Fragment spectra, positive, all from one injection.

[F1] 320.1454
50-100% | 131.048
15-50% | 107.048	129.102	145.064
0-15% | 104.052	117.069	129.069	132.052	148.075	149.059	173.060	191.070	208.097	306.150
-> Formula: undetermined. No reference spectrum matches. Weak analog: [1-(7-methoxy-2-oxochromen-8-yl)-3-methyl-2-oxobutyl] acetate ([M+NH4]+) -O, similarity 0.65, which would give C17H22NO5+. RT 6.5 min.

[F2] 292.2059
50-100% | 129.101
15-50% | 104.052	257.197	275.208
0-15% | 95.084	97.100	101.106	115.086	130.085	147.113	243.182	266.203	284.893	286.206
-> By mass alone: 115.086 C5H11N2O+, 101.106 C5H13N2+, 97.100 C7H13+. Formula: undetermined. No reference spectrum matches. RT 6.5 min.

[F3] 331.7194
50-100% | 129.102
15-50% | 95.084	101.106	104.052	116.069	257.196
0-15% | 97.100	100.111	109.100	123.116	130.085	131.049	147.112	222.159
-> By mass alone: 116.069 C5H10NO2+, 101.106 C5H13N2+, 100.111 C6H14N+, 97.100 C7H13+. Formula: undetermined. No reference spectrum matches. RT 6.5 min.

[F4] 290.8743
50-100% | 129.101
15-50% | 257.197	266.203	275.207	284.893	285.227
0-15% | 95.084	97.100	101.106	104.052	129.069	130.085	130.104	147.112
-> Formula: undetermined. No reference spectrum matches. RT 6.5 min.

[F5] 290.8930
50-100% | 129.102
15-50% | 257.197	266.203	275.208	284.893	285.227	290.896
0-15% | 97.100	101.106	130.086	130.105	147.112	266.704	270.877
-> Formula: undetermined. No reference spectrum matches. RT 6.6 min.

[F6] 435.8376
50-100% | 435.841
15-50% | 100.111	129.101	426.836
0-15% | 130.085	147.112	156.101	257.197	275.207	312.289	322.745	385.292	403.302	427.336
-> By mass alone: 100.111 C6H14N+. Formula: undetermined. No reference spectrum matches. RT 6.6 min.

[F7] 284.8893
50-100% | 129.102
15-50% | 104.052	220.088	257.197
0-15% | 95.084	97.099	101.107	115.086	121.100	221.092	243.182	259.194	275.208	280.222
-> Formula: undetermined. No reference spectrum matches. RT 6.6 min.

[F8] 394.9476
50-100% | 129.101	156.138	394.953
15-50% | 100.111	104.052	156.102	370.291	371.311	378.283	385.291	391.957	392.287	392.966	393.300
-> By mass alone: 100.111 C6H14N+. Formula: undetermined. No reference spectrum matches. RT 6.6 min.

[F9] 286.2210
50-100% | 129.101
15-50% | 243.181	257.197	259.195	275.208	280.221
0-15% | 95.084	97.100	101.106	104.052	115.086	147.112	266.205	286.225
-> By mass alone: 115.086 C5H11N2O+, 101.106 C5H13N2+, 97.100 C7H13+. Formula: undetermined. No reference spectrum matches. RT 6.6 min.

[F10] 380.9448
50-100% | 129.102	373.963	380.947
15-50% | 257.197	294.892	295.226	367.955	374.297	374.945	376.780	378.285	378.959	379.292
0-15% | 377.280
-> Formula: undetermined. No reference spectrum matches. RT 6.7 min.

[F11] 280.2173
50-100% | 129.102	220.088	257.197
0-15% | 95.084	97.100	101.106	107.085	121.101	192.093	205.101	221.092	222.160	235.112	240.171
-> By mass alone: 101.106 C5H13N2+. Formula: undetermined. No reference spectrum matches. RT 6.7 min.

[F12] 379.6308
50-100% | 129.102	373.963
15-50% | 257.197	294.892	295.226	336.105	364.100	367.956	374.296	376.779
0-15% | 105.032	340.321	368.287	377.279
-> Formula: undetermined. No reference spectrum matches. RT 6.7 min.

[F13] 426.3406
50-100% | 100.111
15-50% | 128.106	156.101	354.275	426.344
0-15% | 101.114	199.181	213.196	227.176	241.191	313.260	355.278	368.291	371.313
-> By mass alone: 100.111 C6H14N+. Formula: undetermined. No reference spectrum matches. RT 6.7 min.

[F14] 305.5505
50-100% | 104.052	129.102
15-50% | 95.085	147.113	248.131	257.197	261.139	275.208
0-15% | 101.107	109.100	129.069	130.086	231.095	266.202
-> By mass alone: 101.107 C5H13N2+. Formula: undetermined. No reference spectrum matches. RT 6.8 min.

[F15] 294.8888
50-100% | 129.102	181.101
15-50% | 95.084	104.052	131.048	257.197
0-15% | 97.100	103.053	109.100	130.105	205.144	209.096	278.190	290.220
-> Formula: undetermined. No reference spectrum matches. RT 6.8 min.

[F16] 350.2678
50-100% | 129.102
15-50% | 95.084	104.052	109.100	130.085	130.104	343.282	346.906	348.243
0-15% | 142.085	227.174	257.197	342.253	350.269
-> Ion formula probably C21H36NO3+. This scan alone may not settle the call. Much of the strong signal is not assigned to this ion. RT 6.8 min.

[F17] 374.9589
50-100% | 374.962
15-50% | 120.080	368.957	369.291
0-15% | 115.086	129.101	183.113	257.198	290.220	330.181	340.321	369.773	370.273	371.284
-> By mass alone: 115.086 C5H11N2O+. Formula: undetermined. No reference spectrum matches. RT 6.8 min.

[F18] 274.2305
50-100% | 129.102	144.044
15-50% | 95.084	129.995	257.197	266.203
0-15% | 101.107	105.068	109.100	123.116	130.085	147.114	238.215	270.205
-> By mass alone: 101.107 C5H13N2+. Formula: undetermined. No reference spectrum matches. RT 6.9 min.

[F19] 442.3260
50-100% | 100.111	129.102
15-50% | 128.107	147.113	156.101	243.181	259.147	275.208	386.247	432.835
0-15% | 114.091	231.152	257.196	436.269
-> By mass alone: 100.111 C6H14N+. Formula: undetermined. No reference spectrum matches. RT 6.9 min.

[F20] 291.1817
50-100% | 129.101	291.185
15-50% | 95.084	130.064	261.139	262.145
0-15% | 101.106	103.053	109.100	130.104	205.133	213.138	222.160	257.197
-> By mass alone: 101.106 C5H13N2+. Formula: undetermined. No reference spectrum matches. RT 6.9 min.

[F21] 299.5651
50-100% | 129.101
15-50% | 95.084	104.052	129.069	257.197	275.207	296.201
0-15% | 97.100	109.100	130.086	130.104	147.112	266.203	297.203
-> By mass alone: 97.100 C7H13+. Formula: undetermined. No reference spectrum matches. RT 6.9 min.

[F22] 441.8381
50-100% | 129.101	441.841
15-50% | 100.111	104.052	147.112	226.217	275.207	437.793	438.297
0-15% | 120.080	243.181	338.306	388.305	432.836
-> By mass alone: 100.111 C6H14N+. Formula: undetermined. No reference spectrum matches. RT 7.0 min.

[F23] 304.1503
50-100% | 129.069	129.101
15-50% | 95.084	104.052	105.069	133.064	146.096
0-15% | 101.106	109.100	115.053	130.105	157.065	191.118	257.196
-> By mass alone: 101.106 C5H13N2+. Formula: undetermined. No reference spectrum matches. RT 7.0 min.

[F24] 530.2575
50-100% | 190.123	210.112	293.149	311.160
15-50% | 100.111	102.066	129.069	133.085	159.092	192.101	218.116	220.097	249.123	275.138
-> By mass alone: 100.111 C6H14N+. Formula: undetermined. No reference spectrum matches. RT 7.0 min.

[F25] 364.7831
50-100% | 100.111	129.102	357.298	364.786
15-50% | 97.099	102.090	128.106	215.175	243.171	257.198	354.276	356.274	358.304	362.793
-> By mass alone: 100.111 C6H14N+, 97.099 C7H13+. Formula: undetermined. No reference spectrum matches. RT 7.0 min.

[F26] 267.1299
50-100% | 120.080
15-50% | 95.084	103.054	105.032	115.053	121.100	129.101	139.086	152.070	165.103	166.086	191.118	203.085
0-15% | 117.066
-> Formula candidates: C13H19N2O4+ (87% of fragment height). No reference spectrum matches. RT 7.2 min.

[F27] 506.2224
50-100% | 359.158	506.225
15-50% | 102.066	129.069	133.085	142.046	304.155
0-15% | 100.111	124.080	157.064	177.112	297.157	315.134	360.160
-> Ion formula probably C26H33N3NaO6+. Another ion of the same compound would help confirm this. Estimated probability 0.73. RT 7.2 min.
Annotated peaks: 100.111: C6H14N+; 102.066: C3H8N3O+; 129.069: C10H9+; 157.064: C11H9O+; 506.225: precursor

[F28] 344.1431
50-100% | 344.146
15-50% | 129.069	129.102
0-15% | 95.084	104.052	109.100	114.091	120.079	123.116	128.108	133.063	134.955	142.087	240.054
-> Formula candidates: C14H22N3O7+ (83% of fragment height). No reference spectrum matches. RT 7.2 min.

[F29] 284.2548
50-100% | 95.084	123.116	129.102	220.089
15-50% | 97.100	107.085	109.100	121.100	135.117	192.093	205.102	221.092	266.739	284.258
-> By mass alone: 97.100 C7H13+. Formula: undetermined. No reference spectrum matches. RT 7.3 min.

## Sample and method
Species: Photorhabdus or Xenorhabdus
Mass spectrometer: impact
Preparation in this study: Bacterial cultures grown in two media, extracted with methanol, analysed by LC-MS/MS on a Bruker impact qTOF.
Extract: methanol
Method: Bruker impact qTOF LC-MS/MS
Material: bacterial culture extract
Study: PhotoXeno Thai screen
